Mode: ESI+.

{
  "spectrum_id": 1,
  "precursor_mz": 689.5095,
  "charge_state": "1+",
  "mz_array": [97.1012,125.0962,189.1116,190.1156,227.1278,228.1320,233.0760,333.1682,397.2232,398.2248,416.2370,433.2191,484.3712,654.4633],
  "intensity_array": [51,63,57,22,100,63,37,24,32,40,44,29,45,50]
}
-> Small ions: 125.0962 C8H13O+, 97.1012 C7H13+. RT 8.1 min.

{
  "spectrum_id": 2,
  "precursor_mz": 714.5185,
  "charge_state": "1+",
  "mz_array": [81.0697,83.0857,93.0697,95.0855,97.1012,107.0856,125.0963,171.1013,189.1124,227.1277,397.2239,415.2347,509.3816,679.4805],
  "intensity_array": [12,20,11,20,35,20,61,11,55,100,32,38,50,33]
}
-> Tentative composition C39H72NO10+. RT 8.1 min.
Peak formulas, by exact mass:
  679.4805 C39H67O9+ (loss of H2O + NH3)
  509.3816 C30H53O6+
  227.1277 C12H19O4+
  189.1124 C9H17O4+
  171.1013 C9H15O3+
  125.0963 C8H13O+
  107.0856 C8H11+
  97.1012 C7H13+
  95.0855 C7H11+
  93.0697 C7H9+
  83.0857 C6H11+
  81.0697 C6H9+

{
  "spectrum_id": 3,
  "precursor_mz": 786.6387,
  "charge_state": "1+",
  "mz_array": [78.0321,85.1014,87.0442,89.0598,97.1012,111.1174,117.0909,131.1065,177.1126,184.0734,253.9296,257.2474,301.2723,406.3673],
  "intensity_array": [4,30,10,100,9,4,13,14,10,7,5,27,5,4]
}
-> Small ions: 131.1065 C7H15O2+, 117.0909 C6H13O2+, 97.1012 C7H13+, 89.0598 C4H9O2+, 87.0442 C4H7O2+, 85.1014 C6H13+. RT 8.1 min.

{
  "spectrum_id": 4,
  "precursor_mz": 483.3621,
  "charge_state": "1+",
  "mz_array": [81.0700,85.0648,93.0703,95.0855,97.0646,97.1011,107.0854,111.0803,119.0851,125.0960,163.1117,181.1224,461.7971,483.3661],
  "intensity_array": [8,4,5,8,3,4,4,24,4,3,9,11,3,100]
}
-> Small ions: 163.1117 C11H15O+, 125.0960 C8H13O+, 119.0851 C9H11+, 111.0803 C7H11O+, 107.0854 C8H11+, 97.1011 C7H13+, 97.0646 C6H9O+, 95.0855 C7H11+, 93.0703 C7H9+, 85.0648 C5H9O+, 81.0700 C6H9+. RT 8.1 min.

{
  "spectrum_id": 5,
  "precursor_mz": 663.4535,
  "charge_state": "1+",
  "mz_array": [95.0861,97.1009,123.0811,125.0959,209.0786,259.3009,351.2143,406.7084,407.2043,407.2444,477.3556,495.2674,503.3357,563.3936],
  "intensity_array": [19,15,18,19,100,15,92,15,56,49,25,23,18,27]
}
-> Tentative composition C42H64O4P+. A better scan would help confirm this. RT 8.2 min.

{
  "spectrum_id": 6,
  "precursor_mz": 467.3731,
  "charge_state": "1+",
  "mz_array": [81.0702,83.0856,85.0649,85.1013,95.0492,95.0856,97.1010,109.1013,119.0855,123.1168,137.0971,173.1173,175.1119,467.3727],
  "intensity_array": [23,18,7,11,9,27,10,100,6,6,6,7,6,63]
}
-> Tentative composition C28H51O5+. Estimated probability 0.73. RT 8.2 min.
Peak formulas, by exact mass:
  467.3727 C28H51O5+ precursor
  175.1119 C12H15O+
  173.1173 C9H17O3+
  137.0971 C9H13O+
  123.1168 C9H15+
  119.0855 C9H11+
  109.1013 C8H13+
  97.1010 C7H13+
  95.0856 C7H11+
  95.0492 C6H7O+
  85.1013 C6H13+
  85.0649 C5H9O+
  83.0856 C6H11+
  81.0702 C6H9+

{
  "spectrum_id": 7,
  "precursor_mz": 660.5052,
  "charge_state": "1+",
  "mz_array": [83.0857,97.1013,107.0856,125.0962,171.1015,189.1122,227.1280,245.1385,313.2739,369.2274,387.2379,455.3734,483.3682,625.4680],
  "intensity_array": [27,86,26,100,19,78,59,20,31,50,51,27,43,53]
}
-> Tentative composition C36H70NO9+. RT 8.2 min.
Peak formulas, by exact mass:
  625.4680 C36H65O8+ (loss of H2O + NH3)
  483.3682 C28H51O6+ (loss of C8H19NO3)
  455.3734 C27H51O5+
  387.2379 C20H35O7+
  313.2739 C19H37O3+
  245.1385 C12H21O5+
  227.1280 C12H19O4+
  189.1122 C9H17O4+
  171.1015 C9H15O3+
  125.0962 C8H13O+
  107.0856 C8H11+
  97.1013 C7H13+
  83.0857 C6H11+

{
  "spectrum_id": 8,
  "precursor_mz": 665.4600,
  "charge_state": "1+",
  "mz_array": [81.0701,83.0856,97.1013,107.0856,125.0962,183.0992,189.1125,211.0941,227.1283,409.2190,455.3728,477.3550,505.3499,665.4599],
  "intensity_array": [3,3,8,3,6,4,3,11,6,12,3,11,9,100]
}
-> Tentative composition C36H66NaO9+. RT 8.2 min.
Peak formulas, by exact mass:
  665.4599 C36H66NaO9+ precursor
  505.3499 C28H50NaO6+ (loss of C8H16O3)
  477.3550 C27H50NaO5+ (loss of C9H16O4)
  455.3728 C27H51O5+
  409.2190 C20H34NaO7+
  227.1283 C12H19O4+
  211.0941 C9H16NaO4+
  189.1125 C9H17O4+
  183.0992 C8H16NaO3+
  125.0962 C8H13O+
  107.0856 C8H11+
  97.1013 C7H13+
  83.0856 C6H11+
  81.0701 C6H9+

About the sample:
Organism listed for the study: Homo sapiens
Mass spectrometer: Q Exactive
Preparation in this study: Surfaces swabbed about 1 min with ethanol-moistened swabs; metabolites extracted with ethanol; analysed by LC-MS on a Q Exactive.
Material: surface swab
Setting: house
Extract: ethanol
Dataset: Homechem LCMS data
